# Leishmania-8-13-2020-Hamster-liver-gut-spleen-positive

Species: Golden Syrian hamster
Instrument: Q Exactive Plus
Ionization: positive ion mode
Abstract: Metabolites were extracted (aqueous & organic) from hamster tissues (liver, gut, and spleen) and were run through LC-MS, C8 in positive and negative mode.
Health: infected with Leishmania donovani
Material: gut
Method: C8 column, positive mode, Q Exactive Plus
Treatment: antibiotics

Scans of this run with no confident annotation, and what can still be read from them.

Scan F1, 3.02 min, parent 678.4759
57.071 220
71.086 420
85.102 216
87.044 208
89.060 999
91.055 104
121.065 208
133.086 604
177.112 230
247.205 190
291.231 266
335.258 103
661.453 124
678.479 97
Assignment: Tentatively CCCCCCCCCc1ccc(OCCOCCOCCOCCOCCOCCOCCOCCOCCOCCO)cc1 or a related isomer (C35H64O11, [M+NH4]+). (p = 0.52).
Peaks:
  57.071 C4H9+
  71.086 C5H11+
  85.102 C6H13+
  87.044 C4H7O2+
  89.060 C4H9O2+
  91.055 C7H7+
  121.065 C8H9O+
  133.086 C6H13O3+
  177.112 C8H17O4+
  247.205 C17H27O+
  291.231 C19H31O2+
  335.258 C21H35O3+
  661.453 C35H65O11+ (loss of NH3)
  678.479 precursor
Chance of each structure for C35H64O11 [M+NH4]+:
  CCCCCCCCCc1ccc(OCCOCCOCCOCCOCCOCCOCCOCCOCCOCCO)cc1, p=17%
  CCCCCCC(C)(C)c1ccc(OCCOCCOCCOCCOCCOCCOCCOCCOCCOCCO)cc1, p=14%
  CC(C)CC(C)CC(C)c1ccc(OCCOCCOCCOCCOCCOCCOCCOCCOCCOCCO)cc1, p=6%
  not listed, p=63%

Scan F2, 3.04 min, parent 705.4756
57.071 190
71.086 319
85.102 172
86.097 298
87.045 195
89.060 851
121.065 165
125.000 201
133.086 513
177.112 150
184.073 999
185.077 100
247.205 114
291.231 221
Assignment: Small ions: 89.060 C4H9O2+, 87.045 C4H7O2+, 86.097 C5H12N+, 85.102 C6H13+, 71.086 C5H11+, 57.071 C4H9+.

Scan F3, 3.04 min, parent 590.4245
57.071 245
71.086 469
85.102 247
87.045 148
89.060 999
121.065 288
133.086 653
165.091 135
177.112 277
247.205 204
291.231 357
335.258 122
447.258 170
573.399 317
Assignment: Tentatively CCCCCCCCCc1ccc(OCCOCCOCCOCCOCCOCCOCCOCCO)cc1 or a related isomer (C31H56O9, [M+NH4]+). Class: Phenol ethers. (p = 0.52).
Peaks:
  57.071 C4H9+
  71.086 C5H11+
  85.102 C6H13+
  87.045 C4H7O2+
  121.065 C8H9O+
  165.091 C10H13O2+
  247.205 C17H27O+
  291.231 C19H31O2+
  447.258 C22H39O9+
  573.399 C31H57O9+ (loss of NH3)
Chance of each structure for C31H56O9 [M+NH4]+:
  CCCCCCCCCc1ccc(OCCOCCOCCOCCOCCOCCOCCOCCO)cc1, p=30%
  CCCCCCC(C)(C)c1ccc(OCCOCCOCCOCCOCCOCCOCCOCCO)cc1, p=20%
  not listed, p=50%

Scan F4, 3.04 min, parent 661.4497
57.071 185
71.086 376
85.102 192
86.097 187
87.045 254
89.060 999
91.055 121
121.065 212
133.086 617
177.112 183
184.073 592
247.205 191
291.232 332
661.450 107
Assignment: Small ions: 91.055 C7H7+, 89.060 C4H9O2+, 87.045 C4H7O2+, 86.097 C5H12N+, 85.102 C6H13+, 71.086 C5H11+, 57.071 C4H9+.

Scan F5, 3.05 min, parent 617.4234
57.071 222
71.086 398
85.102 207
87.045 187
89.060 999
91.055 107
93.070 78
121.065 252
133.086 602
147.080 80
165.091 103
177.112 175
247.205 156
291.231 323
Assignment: [M+H]+ of C33H60O10, probably Nonoxynol-9, CCCCCCCCCc1ccc(OCCOCCOCCOCCOCCOCCOCCOCCOCCO)cc1. Class: Phenol ethers. (p = 0.74).
Peaks:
  57.071 C4H9+ from *CCCC
  71.086 C5H11+ from *CCCCC
  85.102 C6H13+ from *CCCCCC
  87.045 C4H7O2+
  89.060 C4H9O2+ from *CCOCCO
  91.055 C7H7+ benzyl/tropylium
  93.070 C7H9+
  121.065 C8H9O+
  133.086 C6H13O3+ from *CCOCCOCCO
  147.080 C10H11O+
  165.091 C10H13O2+
  177.112 C8H17O4+ from *CCOCCOCCOCCO
  247.205 C17H27O+ from *CCOc1ccc(CCCCCCCCC)cc1
  291.231 C19H31O2+ from *CCOCCOc1ccc(CCCCCCCCC)cc1
Chance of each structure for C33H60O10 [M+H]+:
  Nonoxynol-9, CCCCCCCCCc1ccc(OCCOCCOCCOCCOCCOCCOCCOCCOCCO)cc1, p=74%
  CCC(C)CC(C)(CC)c1ccc(OCCOCCOCCOCCOCCOCCOCCOCCOCCO)cc1, p=4%
  not listed, p=22%

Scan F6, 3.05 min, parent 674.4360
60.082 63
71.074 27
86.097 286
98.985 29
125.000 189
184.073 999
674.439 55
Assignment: Ion formula probably C35H65NO9P+. Class: Glycerophospholipids. (p = 0.90).
Peaks:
  60.082 C3H10N+
  86.097 C5H12N+
  125.000 C2H6O4P+
  184.073 C5H15NO4P+
  674.439 precursor

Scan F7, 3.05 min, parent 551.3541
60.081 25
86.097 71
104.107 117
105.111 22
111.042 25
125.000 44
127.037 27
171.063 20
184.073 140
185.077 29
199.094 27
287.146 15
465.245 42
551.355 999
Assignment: Small ions: 104.107 C5H14NO+, 86.097 C5H12N+, 60.081 C3H10N+.

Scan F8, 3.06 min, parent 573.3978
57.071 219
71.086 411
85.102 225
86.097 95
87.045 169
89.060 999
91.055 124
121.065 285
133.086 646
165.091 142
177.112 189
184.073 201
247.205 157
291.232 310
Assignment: Tentatively CCCCCCCCCc1ccc(OCCOCCOCCOCCOCCOCCOCCOCCO)cc1 or a related isomer (C31H56O9, [M+H]+). Class: Phenol ethers. (p = 0.52).
Peaks:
  57.071 C4H9+
  71.086 C5H11+
  85.102 C6H13+
  87.045 C4H7O2+
  91.055 C7H7+
  121.065 C8H9O+
  165.091 C10H13O2+
  184.073 C9H12O4+•
  247.205 C17H27O+
  291.232 C19H31O2+
Chance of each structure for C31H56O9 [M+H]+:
  CCCCCCCCCc1ccc(OCCOCCOCCOCCOCCOCCOCCOCCO)cc1, p=24%
  CCCCCCC(C)(C)c1ccc(OCCOCCOCCOCCOCCOCCOCCOCCO)cc1, p=6%
  CCC(C)CCC(CC)c1ccc(OCCOCCOCCOCCOCCOCCOCCOCCO)cc1, p=3%
  not listed, p=67%

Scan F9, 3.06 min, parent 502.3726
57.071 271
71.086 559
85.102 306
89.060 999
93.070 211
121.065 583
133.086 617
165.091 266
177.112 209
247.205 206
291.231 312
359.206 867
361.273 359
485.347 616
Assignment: Tentatively CCCCCCCCCc1ccc(OCCOCCOCCOCCOCCOCCO)cc1 or a related isomer (C27H48O7, [M+NH4]+). Class: Benzene and substituted derivatives. (p = 0.51).
Peaks:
  57.071 C4H9+
  71.086 C5H11+
  85.102 C6H13+
  93.070 C7H9+
  121.065 C8H9O+
  165.091 C10H13O2+
  247.205 C17H27O+
  359.206 C18H31O7+
  485.347 C27H49O7+ (loss of NH3)
Chance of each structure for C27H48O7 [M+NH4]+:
  CCCCCCC(C)(C)c1ccc(OCCOCCOCCOCCOCCOCCO)cc1, p=21%
  CCCCCCCCCc1ccc(OCCOCCOCCOCCOCCOCCO)cc1, p=14%
  not listed, p=65%

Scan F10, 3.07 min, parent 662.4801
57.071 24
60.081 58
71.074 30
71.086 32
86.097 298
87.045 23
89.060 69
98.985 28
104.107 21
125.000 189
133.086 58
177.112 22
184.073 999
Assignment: Small ions: 89.060 C4H9O2+, 86.097 C5H12N+, 60.081 C3H10N+.

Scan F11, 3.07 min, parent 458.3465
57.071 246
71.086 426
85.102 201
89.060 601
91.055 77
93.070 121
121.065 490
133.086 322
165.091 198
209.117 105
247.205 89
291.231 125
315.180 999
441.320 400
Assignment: Tentatively CCCCCCCCCc1ccc(OCCOCCOCCOCCOCCO)cc1 or a related isomer (C25H44O6, [M+NH4]+). Class: Benzene and substituted derivatives. (p = 0.51).
Peaks:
  57.071 C4H9+
  71.086 C5H11+
  85.102 C6H13+
  91.055 C7H7+
  93.070 C7H9+
  121.065 C8H9O+
  165.091 C10H13O2+
  209.117 C12H17O3+
  315.180 C16H27O6+
  441.320 C25H45O6+ (loss of NH3)
Chance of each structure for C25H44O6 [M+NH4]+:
  CCCCCCC(C)(C)c1ccc(OCCOCCOCCOCCOCCO)cc1, p=28%
  CCCCCCCCCc1ccc(OCCOCCOCCOCCOCCO)cc1, p=14%
  not listed, p=58%

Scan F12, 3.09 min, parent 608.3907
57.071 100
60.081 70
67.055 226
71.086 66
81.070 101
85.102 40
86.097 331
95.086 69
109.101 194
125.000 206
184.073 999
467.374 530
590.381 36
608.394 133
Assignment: Ion formula probably C30H59NO9P+. Class: Glycerophospholipids. (p = 0.83).
Peaks:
  57.071 C4H9+
  60.081 C3H10N+
  67.055 C5H7+
  71.086 C5H11+
  81.070 C6H9+
  86.097 C5H12N+
  95.086 C7H11+
  109.101 C8H13+
  125.000 C2H6O4P+
  184.073 C5H15NO4P+
  467.374 C28H51O5+
  608.394 precursor

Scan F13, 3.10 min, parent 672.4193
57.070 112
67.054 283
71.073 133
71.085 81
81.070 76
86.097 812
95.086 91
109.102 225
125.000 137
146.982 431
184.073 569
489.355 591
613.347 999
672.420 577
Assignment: Tentatively the lipid PC 25:1;O (C33H64NO9P, [M+Na]+). (p = 0.51).
Peaks:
  57.070 C4H9+
  67.054 C5H7+
  71.085 C5H11+
  81.070 C6H9+
  86.097 C5H12N+
  95.086 C7H11+
  109.102 C8H13+
  146.982 C2H5NaO4P+
  489.355 C28H50NaO5+
  613.347 C30H55NaO9P+ (loss of C3H9N)
  672.420 precursor

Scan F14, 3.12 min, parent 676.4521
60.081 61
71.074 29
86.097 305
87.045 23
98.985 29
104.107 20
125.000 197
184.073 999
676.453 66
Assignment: Ion formula probably C35H67NO9P+.
Peaks:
  60.081 C3H10N+
  86.097 C5H12N+
  125.000 C2H6O4P+
  184.073 C5H15NO4P+
  676.453 precursor

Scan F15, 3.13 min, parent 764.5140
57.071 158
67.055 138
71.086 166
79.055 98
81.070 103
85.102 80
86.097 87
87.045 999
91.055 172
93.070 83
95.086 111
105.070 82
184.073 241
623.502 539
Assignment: Ion formula probably C41H76NNaO8P+. This ion alone may not settle the call. (p = 0.81).
Peaks:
  57.071 C4H9+
  67.055 C5H7+
  71.086 C5H11+
  79.055 C6H7+
  81.070 C6H9+
  85.102 C6H13+
  86.097 C5H12N+
  87.045 C4H7O2+
  91.055 C7H7+
  93.070 C7H9+
  95.086 C7H11+
  105.070 C8H9+
  623.502 C39H68NaO4+
